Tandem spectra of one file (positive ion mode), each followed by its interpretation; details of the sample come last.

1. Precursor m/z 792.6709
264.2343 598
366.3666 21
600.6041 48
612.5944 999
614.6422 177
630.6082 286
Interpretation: Tentative composition C48H90NO7+. This scan alone may not settle the call. Retention time: 23.8 min.

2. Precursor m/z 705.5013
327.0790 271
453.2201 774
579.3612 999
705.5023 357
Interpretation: Ranked ion formulas (unconfirmed): C45H70O4P+ (100% of fragment height). Retention time: 24.1 min.

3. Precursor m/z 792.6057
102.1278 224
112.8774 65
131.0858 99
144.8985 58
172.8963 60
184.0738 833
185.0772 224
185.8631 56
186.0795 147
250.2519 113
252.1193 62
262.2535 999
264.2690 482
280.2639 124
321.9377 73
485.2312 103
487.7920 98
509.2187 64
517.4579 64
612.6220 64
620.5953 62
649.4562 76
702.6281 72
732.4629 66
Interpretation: By mass alone: 131.0858 C10H11+, 102.1278 C6H16N+. Retention time: 24.1 min.

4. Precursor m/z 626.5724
119.0850 142 (C9H11+)
131.0849 148 (C10H11+)
133.1010 89 (C10H13+)
143.8594 43
159.1158 44
175.8443 47
189.0619 42
264.2675 85
281.2471 43 (C18H33O2+)
283.2641 999 (C18H35O2+)
309.2797 994 (C20H37O2+)
380.1682 76
459.3789 48
507.7714 46
572.9363 48
590.0156 49
Interpretation: Tentative composition C38H76NO5+. Retention time: 24.3 min.

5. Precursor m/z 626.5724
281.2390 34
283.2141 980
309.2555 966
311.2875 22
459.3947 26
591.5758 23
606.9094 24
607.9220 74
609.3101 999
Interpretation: Tentative composition C38H76NO5+. This scan alone may not settle the call. Retention time: 24.3 min.

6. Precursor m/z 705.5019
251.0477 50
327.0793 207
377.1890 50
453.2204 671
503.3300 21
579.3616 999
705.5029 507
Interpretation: Ranked ion formulas (unconfirmed): C45H70O4P+ (97% of fragment height). Retention time: 24.3 min.

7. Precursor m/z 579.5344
95.0858 427 (C7H11+)
97.1015 192 (C7H13+)
99.0809 9
99.1172 17
109.1015 310 (C8H13+)
111.1172 95 (C8H15+)
123.1172 186 (C9H15+)
125.1328 34 (C9H17+)
137.1329 94 (C10H17+)
139.1484 10
151.1486 37 (C11H19+)
165.1644 26 (C12H21+)
179.1801 13
221.2274 23 (C16H29+)
239.2380 168 (C16H31O+)
249.2584 23 (C18H33+)
267.2693 100 (C18H35O+)
327.0793 200
453.2206 233
579.5370 999 (precursor)
Interpretation: Tentative composition C37H71O4+. Retention time: 24.5 min.

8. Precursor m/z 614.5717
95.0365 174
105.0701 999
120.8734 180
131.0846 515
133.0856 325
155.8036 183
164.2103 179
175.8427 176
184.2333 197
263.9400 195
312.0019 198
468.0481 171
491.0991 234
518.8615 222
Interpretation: Tentative composition C37H76NO5+. This scan alone may not settle the call. Retention time: 24.5 min.

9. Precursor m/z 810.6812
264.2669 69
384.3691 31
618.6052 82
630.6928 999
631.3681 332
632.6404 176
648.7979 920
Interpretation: Likely formula C48H93NO9 ([M+H-H2O]+, ion C48H92NO8+). Much of the strong signal is not assigned to this ion. Retention time: 24.5 min.

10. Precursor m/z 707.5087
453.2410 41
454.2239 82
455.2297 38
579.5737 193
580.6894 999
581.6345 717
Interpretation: Tentative composition C45H70O4P+. What was isolated is the M+2 isotope of that ion. Retention time: 24.6 min.

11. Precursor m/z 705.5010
327.0791 194 (C18H16O4P+)
453.2203 606 (C27H34O4P+)
579.3613 999 (C36H52O4P+)
705.5026 831 (precursor)
Interpretation: Tentative composition C45H70O4P+. This scan alone may not settle the call. Confidence 0.81. Retention time: 24.6 min.
Candidates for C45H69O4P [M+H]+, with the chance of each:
  tris(2-nonylphenyl) phosphate, CCCCCCCCCc1ccccc1OP(=O)(Oc1ccccc1CCCCCCCCC)Oc1ccccc1CCCCCCCCC (25%)
  tris(4-nonylphenyl) phosphate, CCCCCCCCCc1ccc(OP(=O)(Oc2ccc(CCCCCCCCC)cc2)Oc2ccc(CCCCCCCCC)cc2)cc1 (3%)
  none of these (72%)

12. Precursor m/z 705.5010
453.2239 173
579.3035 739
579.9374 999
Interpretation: Tentative composition C45H70O4P+. This scan alone may not settle the call. Much of the strong signal is not assigned to this ion. Retention time: 24.6 min.

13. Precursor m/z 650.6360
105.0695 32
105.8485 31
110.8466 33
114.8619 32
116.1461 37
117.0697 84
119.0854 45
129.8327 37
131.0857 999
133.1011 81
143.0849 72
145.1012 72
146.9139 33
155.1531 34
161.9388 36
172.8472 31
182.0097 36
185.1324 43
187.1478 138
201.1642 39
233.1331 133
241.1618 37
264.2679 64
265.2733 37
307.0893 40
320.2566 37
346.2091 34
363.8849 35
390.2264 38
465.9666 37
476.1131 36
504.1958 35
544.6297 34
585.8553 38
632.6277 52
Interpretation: Ranked ion formulas (unconfirmed): C44H80N3+ (58% of fragment height). By mass alone: 145.1012 C11H13+, 133.1011 C10H13+, 131.0857 C10H11+, 117.0697 C9H9+. Retention time: 24.7 min.

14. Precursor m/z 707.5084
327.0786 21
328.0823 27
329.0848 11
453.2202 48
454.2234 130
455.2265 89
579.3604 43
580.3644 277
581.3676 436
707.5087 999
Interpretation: Tentative composition C45H70O4P+. What was isolated is the M+2 isotope of that ion. Retention time: 24.8 min.

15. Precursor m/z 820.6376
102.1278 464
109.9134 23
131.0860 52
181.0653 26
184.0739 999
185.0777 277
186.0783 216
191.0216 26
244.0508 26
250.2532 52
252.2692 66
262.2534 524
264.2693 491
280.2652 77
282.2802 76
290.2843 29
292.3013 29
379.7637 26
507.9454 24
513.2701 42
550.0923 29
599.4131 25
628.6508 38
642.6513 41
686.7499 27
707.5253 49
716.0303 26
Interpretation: By mass alone: 131.0860 C10H11+, 102.1278 C6H16N+. Retention time: 24.8 min.

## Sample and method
Organism: Homo sapiens
Instrument: LTQ Orbitrap Velos
Material: cells
Strain: HEK293T-ACE2
Treatment: SARS-CoV-2 infection (USA-WA1/2020)
Dataset: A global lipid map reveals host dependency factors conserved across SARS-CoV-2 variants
